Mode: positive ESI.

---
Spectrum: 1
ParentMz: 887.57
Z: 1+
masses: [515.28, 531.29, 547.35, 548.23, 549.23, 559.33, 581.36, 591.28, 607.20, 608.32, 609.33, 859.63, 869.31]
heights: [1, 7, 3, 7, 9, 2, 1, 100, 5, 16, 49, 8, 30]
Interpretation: Best ion formula, uncertain: C55H75N4O6+. The call may need more than this one scan. It comes off at 51.6 min. CE 35.

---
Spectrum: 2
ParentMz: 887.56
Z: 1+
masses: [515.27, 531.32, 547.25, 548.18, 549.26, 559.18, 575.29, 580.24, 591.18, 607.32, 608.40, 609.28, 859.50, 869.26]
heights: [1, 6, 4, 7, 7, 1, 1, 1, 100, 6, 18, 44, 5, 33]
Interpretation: Best ion formula, uncertain: C55H75N4O6+. The call may need more than this one scan. It comes off at 51.7 min. CE 35.

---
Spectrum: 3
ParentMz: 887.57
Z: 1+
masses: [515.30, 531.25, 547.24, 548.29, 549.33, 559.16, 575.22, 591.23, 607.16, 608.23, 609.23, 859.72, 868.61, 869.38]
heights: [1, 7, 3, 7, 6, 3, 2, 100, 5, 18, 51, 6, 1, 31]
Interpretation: Best ion formula, uncertain: C55H75N4O6+. The call may need more than this one scan. It comes off at 51.8 min. CE 35.

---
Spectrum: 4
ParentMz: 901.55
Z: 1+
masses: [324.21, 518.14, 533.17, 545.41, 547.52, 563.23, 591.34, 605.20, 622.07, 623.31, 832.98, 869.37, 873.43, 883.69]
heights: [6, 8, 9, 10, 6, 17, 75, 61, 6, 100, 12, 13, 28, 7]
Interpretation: Best ion formula, uncertain: C55H73N4O7+. The call may need more than this one scan. It comes off at 51.9 min. CE 35.
Ranked candidates for C55H72N4O7 [M+H]+: C=CC1=C(C)C2=NC1=CC1=NC(=C(CC)C1=CO)C=c1[nH]c3c(c1C)C(=O)C(O)(C(=O)OC)C=3C1=NC(=C2)C(C)C1CCC(=O)OCC=C(C)CCCC(C)CCCC(C)CCCC(C)C, p=0.30; C=CC1=C(C)C2=NC1=CC1=NC(=CC3=NC4=C(C5=NC(=C2)C(C)C5CCC(=O)OCC=C(C)CCCC(C)CCCC(C)CCCC(C)C)C2(C(=O)OC)OOC2(O)C4=C3C)C(CC)=C1C, p=0.03; other, p=0.67

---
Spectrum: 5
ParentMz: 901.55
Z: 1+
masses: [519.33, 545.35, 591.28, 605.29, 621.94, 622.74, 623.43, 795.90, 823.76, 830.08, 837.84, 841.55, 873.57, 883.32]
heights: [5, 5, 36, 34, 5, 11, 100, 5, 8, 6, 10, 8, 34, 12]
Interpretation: Best ion formula, uncertain: C55H73N4O7+. The call may need more than this one scan. It comes off at 51.9 min. CE 35.
Ranked candidates for C55H72N4O7 [M+H]+: C=CC1=C(C)C2=NC1=CC1=NC(=C(CC)C1=CO)C=c1[nH]c3c(c1C)C(=O)C(O)(C(=O)OC)C=3C1=NC(=C2)C(C)C1CCC(=O)OCC=C(C)CCCC(C)CCCC(C)CCCC(C)C, p=0.30; C=CC1=C(C)C2=NC1=CC1=NC(=CC3=NC4=C(C5=NC(=C2)C(C)C5CCC(=O)OCC=C(C)CCCC(C)CCCC(C)CCCC(C)C)C2(C(=O)OC)OOC2(O)C4=C3C)C(CC)=C1C, p=0.03; other, p=0.67

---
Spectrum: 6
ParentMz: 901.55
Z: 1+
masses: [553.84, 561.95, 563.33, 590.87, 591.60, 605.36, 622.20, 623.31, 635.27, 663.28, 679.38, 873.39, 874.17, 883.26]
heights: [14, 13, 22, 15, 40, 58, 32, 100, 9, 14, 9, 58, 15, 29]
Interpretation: Best ion formula, uncertain: C55H73N4O7+. The call may need more than this one scan. It comes off at 52.0 min. CE 35.

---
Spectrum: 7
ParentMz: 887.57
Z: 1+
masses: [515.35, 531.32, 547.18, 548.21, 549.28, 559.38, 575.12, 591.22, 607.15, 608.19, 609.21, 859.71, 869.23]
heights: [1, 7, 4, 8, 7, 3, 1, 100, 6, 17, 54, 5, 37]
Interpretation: Best ion formula, uncertain: C55H75N4O6+. The call may need more than this one scan. It comes off at 52.0 min. CE 35.

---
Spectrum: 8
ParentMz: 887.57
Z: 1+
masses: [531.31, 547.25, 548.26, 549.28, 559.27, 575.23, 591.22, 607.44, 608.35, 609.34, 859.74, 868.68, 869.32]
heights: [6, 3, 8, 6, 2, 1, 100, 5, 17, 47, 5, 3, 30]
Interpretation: Best ion formula, uncertain: C55H75N4O6+. The call may need more than this one scan. It comes off at 52.0 min. CE 35.

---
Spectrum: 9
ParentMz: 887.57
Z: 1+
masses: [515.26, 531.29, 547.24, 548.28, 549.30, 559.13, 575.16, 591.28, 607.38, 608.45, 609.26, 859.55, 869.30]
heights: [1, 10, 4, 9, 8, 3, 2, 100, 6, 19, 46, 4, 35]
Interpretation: Best ion formula, uncertain: C55H75N4O6+. The call may need more than this one scan. It comes off at 52.1 min. CE 35.

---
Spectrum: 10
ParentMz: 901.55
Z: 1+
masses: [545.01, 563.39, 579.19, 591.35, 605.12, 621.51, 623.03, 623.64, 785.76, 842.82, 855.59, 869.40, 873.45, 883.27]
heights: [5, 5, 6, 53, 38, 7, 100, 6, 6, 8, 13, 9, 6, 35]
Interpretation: Best ion formula, uncertain: C55H73N4O7+. The call may need more than this one scan. It comes off at 52.1 min. CE 35.

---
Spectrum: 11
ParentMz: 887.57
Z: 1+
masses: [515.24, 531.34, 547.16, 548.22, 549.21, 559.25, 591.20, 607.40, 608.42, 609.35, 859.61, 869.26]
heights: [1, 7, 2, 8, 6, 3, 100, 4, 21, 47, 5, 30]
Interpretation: Best ion formula, uncertain: C55H75N4O6+. The call may need more than this one scan. It comes off at 52.1 min. CE 35.

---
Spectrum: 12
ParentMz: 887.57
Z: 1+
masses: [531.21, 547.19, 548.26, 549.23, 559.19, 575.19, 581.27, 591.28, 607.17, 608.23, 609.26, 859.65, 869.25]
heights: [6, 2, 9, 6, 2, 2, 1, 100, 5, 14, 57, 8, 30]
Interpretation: Best ion formula, uncertain: C55H75N4O6+. The call may need more than this one scan. It comes off at 52.3 min. CE 35.

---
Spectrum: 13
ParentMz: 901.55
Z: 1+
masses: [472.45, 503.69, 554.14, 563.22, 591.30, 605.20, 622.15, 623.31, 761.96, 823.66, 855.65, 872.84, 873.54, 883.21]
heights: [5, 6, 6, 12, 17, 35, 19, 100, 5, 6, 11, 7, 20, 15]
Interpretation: Best ion formula, uncertain: C55H73N4O7+. The call may need more than this one scan. It comes off at 52.4 min. CE 35.
Ranked candidates for C55H72N4O7 [M+H]+: C=CC1=C(C)C2=NC1=CC1=NC(=C(CC)C1=CO)C=c1[nH]c3c(c1C)C(=O)C(O)(C(=O)OC)C=3C1=NC(=C2)C(C)C1CCC(=O)OCC=C(C)CCCC(C)CCCC(C)CCCC(C)C, p=0.30; C=CC1=C(C)C2=NC1=CC1=NC(=CC3=NC4=C(C5=NC(=C2)C(C)C5CCC(=O)OCC=C(C)CCCC(C)CCCC(C)CCCC(C)C)C2(C(=O)OC)OOC2(O)C4=C3C)C(CC)=C1C, p=0.03; other, p=0.67

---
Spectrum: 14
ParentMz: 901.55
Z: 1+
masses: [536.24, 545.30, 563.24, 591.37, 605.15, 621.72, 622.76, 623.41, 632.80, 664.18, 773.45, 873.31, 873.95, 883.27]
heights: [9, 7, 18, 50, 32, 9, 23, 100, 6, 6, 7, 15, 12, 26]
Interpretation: Best ion formula, uncertain: C55H73N4O7+. The call may need more than this one scan. It comes off at 52.4 min. CE 35.
Ranked candidates for C55H72N4O7 [M+H]+: C=CC1=C(C)C2=NC1=CC1=NC(=C(CC)C1=CO)C=c1[nH]c3c(c1C)C(=O)C(O)(C(=O)OC)C=3C1=NC(=C2)C(C)C1CCC(=O)OCC=C(C)CCCC(C)CCCC(C)CCCC(C)C, p=0.30; C=CC1=C(C)C2=NC1=CC1=NC(=CC3=NC4=C(C5=NC(=C2)C(C)C5CCC(=O)OCC=C(C)CCCC(C)CCCC(C)CCCC(C)C)C2(C(=O)OC)OOC2(O)C4=C3C)C(CC)=C1C, p=0.03; other, p=0.67

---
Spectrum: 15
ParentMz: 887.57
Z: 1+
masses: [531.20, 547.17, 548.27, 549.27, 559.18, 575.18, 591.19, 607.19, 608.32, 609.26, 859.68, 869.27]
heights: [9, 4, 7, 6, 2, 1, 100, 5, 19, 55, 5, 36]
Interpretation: Best ion formula, uncertain: C55H75N4O6+. The call may need more than this one scan. It comes off at 52.4 min. CE 35.

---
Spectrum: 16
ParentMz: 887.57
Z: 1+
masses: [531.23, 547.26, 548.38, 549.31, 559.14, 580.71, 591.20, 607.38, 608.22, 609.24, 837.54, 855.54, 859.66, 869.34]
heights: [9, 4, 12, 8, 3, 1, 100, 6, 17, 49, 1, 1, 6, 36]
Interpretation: Best ion formula, uncertain: C55H75N4O6+. The call may need more than this one scan. It comes off at 52.5 min. CE 35.

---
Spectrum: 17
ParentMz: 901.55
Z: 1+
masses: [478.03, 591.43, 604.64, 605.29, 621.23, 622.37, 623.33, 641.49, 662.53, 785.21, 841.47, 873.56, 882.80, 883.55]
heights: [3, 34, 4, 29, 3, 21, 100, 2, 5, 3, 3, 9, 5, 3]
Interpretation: Best ion formula, uncertain: C55H73N4O7+. The call may need more than this one scan. It comes off at 52.5 min. CE 35.
Ranked candidates for C55H72N4O7 [M+H]+: C=CC1=C(C)C2=NC1=CC1=NC(=C(CC)C1=CO)C=c1[nH]c3c(c1C)C(=O)C(O)(C(=O)OC)C=3C1=NC(=C2)C(C)C1CCC(=O)OCC=C(C)CCCC(C)CCCC(C)CCCC(C)C, p=0.30; C=CC1=C(C)C2=NC1=CC1=NC(=CC3=NC4=C(C5=NC(=C2)C(C)C5CCC(=O)OCC=C(C)CCCC(C)CCCC(C)CCCC(C)C)C2(C(=O)OC)OOC2(O)C4=C3C)C(CC)=C1C, p=0.03; other, p=0.67

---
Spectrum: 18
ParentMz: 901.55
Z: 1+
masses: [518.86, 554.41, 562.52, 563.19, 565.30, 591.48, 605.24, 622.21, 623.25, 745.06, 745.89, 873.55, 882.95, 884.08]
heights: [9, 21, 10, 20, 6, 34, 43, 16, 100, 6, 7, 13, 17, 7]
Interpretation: Best ion formula, uncertain: C55H73N4O7+. The call may need more than this one scan. It comes off at 52.6 min. CE 35.
Ranked candidates for C55H72N4O7 [M+H]+: C=CC1=C(C)C2=NC1=CC1=NC(=C(CC)C1=CO)C=c1[nH]c3c(c1C)C(=O)C(O)(C(=O)OC)C=3C1=NC(=C2)C(C)C1CCC(=O)OCC=C(C)CCCC(C)CCCC(C)CCCC(C)C, p=0.30; C=CC1=C(C)C2=NC1=CC1=NC(=CC3=NC4=C(C5=NC(=C2)C(C)C5CCC(=O)OCC=C(C)CCCC(C)CCCC(C)CCCC(C)C)C2(C(=O)OC)OOC2(O)C4=C3C)C(CC)=C1C, p=0.03; other, p=0.67

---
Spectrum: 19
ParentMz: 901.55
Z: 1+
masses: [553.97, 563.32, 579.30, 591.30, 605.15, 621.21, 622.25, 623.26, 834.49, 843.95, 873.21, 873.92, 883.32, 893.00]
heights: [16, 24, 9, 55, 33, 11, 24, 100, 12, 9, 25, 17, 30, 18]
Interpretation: Best ion formula, uncertain: C55H73N4O7+. The call may need more than this one scan. It comes off at 52.7 min. CE 35.
Ranked candidates for C55H72N4O7 [M+H]+: C=CC1=C(C)C2=NC1=CC1=NC(=C(CC)C1=CO)C=c1[nH]c3c(c1C)C(=O)C(O)(C(=O)OC)C=3C1=NC(=C2)C(C)C1CCC(=O)OCC=C(C)CCCC(C)CCCC(C)CCCC(C)C, p=0.30; C=CC1=C(C)C2=NC1=CC1=NC(=CC3=NC4=C(C5=NC(=C2)C(C)C5CCC(=O)OCC=C(C)CCCC(C)CCCC(C)CCCC(C)C)C2(C(=O)OC)OOC2(O)C4=C3C)C(CC)=C1C, p=0.03; other, p=0.67

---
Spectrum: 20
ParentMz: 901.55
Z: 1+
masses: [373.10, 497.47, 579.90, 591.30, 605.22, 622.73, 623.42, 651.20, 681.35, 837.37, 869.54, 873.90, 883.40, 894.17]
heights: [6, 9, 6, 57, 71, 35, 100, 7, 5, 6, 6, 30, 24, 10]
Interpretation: Best ion formula, uncertain: C55H73N4O7+. The call may need more than this one scan. It comes off at 52.8 min. CE 35.
Ranked candidates for C55H72N4O7 [M+H]+: C=CC1=C(C)C2=NC1=CC1=NC(=C(CC)C1=CO)C=c1[nH]c3c(c1C)C(=O)C(O)(C(=O)OC)C=3C1=NC(=C2)C(C)C1CCC(=O)OCC=C(C)CCCC(C)CCCC(C)CCCC(C)C, p=0.30; C=CC1=C(C)C2=NC1=CC1=NC(=CC3=NC4=C(C5=NC(=C2)C(C)C5CCC(=O)OCC=C(C)CCCC(C)CCCC(C)CCCC(C)C)C2(C(=O)OC)OOC2(O)C4=C3C)C(CC)=C1C, p=0.03; other, p=0.67

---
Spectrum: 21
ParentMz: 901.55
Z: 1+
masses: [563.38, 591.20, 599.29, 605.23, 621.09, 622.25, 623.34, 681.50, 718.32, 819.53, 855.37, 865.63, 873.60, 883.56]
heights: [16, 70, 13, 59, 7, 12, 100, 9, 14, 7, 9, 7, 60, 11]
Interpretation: Best ion formula, uncertain: C55H73N4O7+. The call may need more than this one scan. It comes off at 52.9 min. CE 35.
Ranked candidates for C55H72N4O7 [M+H]+: C=CC1=C(C)C2=NC1=CC1=NC(=C(CC)C1=CO)C=c1[nH]c3c(c1C)C(=O)C(O)(C(=O)OC)C=3C1=NC(=C2)C(C)C1CCC(=O)OCC=C(C)CCCC(C)CCCC(C)CCCC(C)C, p=0.30; C=CC1=C(C)C2=NC1=CC1=NC(=CC3=NC4=C(C5=NC(=C2)C(C)C5CCC(=O)OCC=C(C)CCCC(C)CCCC(C)CCCC(C)C)C2(C(=O)OC)OOC2(O)C4=C3C)C(CC)=C1C, p=0.03; other, p=0.67

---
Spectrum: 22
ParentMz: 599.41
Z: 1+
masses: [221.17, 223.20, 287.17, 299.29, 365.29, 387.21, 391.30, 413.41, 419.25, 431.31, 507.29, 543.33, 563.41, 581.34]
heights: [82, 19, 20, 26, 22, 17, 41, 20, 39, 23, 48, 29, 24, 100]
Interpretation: Best ion formula, uncertain: C40H55O4+. The call may need more than this one scan. It comes off at 53.0 min. CE 35.

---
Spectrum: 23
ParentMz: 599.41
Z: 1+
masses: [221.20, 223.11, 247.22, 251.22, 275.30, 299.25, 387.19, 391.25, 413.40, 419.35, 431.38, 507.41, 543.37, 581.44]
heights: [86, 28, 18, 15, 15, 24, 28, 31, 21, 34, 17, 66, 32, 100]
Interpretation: Best ion formula, uncertain: C40H55O4+. The call may need more than this one scan. It comes off at 53.0 min. CE 35.

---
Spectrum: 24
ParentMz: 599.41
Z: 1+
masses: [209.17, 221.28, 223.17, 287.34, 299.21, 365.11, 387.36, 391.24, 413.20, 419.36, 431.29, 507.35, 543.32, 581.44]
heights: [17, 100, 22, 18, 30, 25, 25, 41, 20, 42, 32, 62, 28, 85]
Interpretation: Best ion formula, uncertain: C40H55O4+. The call may need more than this one scan. It comes off at 53.0 min. CE 35.

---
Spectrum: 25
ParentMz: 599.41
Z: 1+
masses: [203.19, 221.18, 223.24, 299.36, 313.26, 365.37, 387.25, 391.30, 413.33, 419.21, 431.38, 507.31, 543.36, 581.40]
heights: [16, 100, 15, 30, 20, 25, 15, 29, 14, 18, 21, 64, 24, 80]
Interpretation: Best ion formula, uncertain: C40H55O4+. The call may need more than this one scan. It comes off at 53.1 min. CE 35.

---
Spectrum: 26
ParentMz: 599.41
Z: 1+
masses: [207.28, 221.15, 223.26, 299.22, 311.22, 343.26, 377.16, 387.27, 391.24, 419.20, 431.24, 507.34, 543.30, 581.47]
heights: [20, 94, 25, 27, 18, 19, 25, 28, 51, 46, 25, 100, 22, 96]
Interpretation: Best ion formula, uncertain: C40H55O4+. The call may need more than this one scan. It comes off at 53.1 min. CE 35.

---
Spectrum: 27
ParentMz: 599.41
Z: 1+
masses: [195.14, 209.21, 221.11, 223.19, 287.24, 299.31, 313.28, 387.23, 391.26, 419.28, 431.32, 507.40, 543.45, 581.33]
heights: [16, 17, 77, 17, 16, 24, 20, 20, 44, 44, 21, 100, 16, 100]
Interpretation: Best ion formula, uncertain: C40H55O4+. The call may need more than this one scan. It comes off at 53.1 min. CE 35.

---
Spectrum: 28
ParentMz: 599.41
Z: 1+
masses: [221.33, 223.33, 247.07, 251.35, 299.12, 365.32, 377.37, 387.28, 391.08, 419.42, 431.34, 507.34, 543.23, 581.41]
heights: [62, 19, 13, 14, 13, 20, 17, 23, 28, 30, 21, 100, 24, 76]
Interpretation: Best ion formula, uncertain: C40H55O4+. The call may need more than this one scan. It comes off at 53.2 min. CE 35.

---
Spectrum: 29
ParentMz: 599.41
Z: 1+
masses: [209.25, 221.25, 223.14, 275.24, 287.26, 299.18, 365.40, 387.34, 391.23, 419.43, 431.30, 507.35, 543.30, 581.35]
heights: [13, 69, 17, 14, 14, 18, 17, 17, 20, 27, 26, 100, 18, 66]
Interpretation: Best ion formula, uncertain: C40H55O4+. The call may need more than this one scan. It comes off at 53.2 min. CE 35.

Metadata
Species named by the depositors: Spinacia oleracea
Mass spectrometer: LTQ-FT (Thermo Fisher Scientific)
Sample: tissue: leaf; cultivar: Nihon; organism: Spinacia oleracea
Data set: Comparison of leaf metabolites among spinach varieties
